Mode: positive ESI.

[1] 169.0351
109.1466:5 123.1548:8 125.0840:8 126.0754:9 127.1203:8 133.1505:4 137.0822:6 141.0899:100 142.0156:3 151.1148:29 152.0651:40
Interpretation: Best ion formula, uncertain: C5H5N4O3+. This scan alone may not settle the call. Much of the strong signal is not assigned to this ion. Retention 3.3 min.

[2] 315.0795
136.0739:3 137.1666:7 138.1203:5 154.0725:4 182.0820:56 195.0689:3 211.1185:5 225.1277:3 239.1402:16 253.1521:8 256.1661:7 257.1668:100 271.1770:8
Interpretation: Ion formula C10H16N2NaO8+; adduct and structure open. This scan alone may not settle the call. Much of the strong signal is not assigned to this ion. Retention 3.4 min.

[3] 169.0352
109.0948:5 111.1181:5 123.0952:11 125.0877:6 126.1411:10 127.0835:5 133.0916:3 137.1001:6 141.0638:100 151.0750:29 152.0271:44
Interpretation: Ion formula C5H5N4O3+; adduct and structure open. This scan alone may not settle the call. Much of the strong signal is not assigned to this ion. Retention 3.4 min.

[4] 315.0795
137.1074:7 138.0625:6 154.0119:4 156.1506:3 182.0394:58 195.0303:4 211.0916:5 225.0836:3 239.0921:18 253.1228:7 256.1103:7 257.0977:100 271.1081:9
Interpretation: Best ion formula, uncertain: C10H16N2NaO8+. This scan alone may not settle the call. Much of the strong signal is not assigned to this ion. Retention 3.4 min.

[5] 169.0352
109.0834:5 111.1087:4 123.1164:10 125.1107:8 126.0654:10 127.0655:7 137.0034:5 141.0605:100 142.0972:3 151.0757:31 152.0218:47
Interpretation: Ion formula C5H5N4O3+; adduct and structure open. This scan alone may not settle the call. Much of the strong signal is not assigned to this ion. Retention 3.4 min.

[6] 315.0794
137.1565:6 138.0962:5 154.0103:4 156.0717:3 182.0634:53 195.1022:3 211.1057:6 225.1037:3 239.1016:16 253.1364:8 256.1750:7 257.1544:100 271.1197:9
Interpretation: Best ion formula, uncertain: C10H16N2NaO8+. This scan alone may not settle the call. Much of the strong signal is not assigned to this ion. Retention 3.4 min.

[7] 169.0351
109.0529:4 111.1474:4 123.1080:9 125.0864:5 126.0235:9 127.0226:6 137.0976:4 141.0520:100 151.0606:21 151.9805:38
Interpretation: Ion formula C5H5N4O3+; adduct and structure open. This scan alone may not settle the call. Much of the strong signal is not assigned to this ion. Retention 3.4 min.

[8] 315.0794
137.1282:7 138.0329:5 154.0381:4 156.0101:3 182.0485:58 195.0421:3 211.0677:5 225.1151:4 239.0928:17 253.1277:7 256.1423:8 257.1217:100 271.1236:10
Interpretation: Best ion formula, uncertain: C10H16N2NaO8+. This scan alone may not settle the call. Much of the strong signal is not assigned to this ion. Retention 3.4 min.

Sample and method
Species: Homo sapiens
Acquired on: LTQ Orbitrap Velos (Thermo Scientific)
Preparation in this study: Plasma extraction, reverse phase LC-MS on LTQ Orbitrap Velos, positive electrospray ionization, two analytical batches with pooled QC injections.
Material: maternal plasma
Project: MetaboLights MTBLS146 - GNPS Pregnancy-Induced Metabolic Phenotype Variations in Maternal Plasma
Tags: Homo sapiens
MassIVE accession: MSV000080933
